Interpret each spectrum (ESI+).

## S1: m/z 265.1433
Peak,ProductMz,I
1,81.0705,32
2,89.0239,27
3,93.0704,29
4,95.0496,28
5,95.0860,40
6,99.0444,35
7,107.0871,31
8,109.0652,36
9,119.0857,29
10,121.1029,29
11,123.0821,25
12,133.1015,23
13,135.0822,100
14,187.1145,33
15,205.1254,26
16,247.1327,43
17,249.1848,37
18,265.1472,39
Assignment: Composition C15H21O4+; not identified further. tR 4.6 min.

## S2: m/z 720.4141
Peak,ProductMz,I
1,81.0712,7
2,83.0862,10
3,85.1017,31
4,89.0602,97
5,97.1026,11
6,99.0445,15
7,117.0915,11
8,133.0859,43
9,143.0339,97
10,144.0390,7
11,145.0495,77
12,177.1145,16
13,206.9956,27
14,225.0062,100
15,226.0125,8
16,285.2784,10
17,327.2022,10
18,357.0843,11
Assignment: Fragments with one fitting formula: 117.0915 C6H13O2+, 99.0445 C5H7O2+, 89.0602 C4H9O2+, 85.1017 C6H13+, 83.0862 C6H11+. Often a marker: 89.0602 (polyethylene glycol unit); isomers are possible. Candidate ion formulas, none certain: C39H62NO9S+ (88% of fragment height). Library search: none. tR 6.0 min.

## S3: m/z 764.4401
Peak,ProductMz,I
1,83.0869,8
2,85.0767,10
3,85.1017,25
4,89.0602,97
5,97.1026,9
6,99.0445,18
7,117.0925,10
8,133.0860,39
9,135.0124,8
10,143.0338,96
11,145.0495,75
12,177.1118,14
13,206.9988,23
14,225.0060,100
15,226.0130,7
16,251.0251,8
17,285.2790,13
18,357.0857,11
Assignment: Fragments with one fitting formula: 133.0860 C6H13O3+, 99.0445 C5H7O2+, 89.0602 C4H9O2+, 85.1017 C6H13+, 85.0767 C4H9N2+. Often a marker: 133.0860 (polyethylene glycol unit), 89.0602 (polyethylene glycol unit); isomers are possible. No formula scored well. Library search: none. tR 6.0 min.

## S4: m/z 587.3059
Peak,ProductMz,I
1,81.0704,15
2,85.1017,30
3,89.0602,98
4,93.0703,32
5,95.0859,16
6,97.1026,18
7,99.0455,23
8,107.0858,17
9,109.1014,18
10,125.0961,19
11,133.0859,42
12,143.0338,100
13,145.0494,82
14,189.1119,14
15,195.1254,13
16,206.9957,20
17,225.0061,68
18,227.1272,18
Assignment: Fragments with one fitting formula: 109.1014 C8H13+, 107.0858 C8H11+, 95.0859 C7H11+, 93.0703 C7H9+, 89.0602 C4H9O2+, 85.1017 C6H13+, 81.0704 C6H9+. Often a marker: 89.0602 (polyethylene glycol unit); isomers are possible. No formula scored well. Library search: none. tR 5.4 min.

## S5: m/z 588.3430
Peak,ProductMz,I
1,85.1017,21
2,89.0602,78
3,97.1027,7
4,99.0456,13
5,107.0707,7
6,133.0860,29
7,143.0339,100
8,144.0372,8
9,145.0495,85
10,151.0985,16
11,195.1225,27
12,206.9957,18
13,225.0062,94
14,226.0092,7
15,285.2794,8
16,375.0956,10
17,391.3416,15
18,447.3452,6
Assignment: Fragments with one fitting formula: 107.0707 C4H11O3+, 89.0602 C4H9O2+, 85.1017 C6H13+. Often a marker: 89.0602 (polyethylene glycol unit); isomers are possible. No formula scored well. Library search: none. tR 5.9 min.

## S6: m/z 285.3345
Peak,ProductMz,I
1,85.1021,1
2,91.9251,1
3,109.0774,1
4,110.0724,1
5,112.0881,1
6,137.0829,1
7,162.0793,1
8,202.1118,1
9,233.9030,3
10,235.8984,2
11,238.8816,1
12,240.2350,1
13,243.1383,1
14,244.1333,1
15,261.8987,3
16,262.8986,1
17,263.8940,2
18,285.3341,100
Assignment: No formula scored well. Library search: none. tR 6.7 min.

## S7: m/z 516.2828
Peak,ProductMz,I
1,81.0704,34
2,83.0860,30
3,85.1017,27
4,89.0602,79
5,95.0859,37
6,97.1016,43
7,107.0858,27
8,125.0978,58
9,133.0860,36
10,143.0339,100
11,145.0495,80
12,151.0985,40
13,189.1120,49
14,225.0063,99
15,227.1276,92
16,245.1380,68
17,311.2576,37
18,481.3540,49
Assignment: Tentative composition C22H46NO10S+. Estimated probability 0.75. tR 5.4 min.
Peaks: 81.0704 C6H9+ | 83.0860 C6H11+ | 85.1017 C6H13+ | 89.0602 C4H9O2+ | 95.0859 C7H11+ | 97.1016 C7H13+ | 107.0858 C8H11+ | 133.0860 C6H13O3+ | 143.0339 C6H7O4+ | 145.0495 C6H9O4+ | 151.0985 C9H13NO+• | 189.1120 C9H17O4+ | 225.0063 C6H9O7S+ | 227.1276 C12H19O4+ | 245.1380 C12H21O5+ | 311.2576 C19H35O3+

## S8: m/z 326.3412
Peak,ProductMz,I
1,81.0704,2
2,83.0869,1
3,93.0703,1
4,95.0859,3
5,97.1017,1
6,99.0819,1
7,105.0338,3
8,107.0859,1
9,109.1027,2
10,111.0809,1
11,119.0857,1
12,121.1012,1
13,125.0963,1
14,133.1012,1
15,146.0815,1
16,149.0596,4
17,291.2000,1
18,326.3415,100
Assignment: Tentative composition C21H44NO+. The call may need more than this one scan. tR 5.0 min.

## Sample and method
Listed for the study as a whole: Homo sapiens, environmental samples
MS platform: Orbitrap (Q-Exactive)
Study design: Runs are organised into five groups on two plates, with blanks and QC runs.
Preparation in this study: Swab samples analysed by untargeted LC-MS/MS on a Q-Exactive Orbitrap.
Material: swab
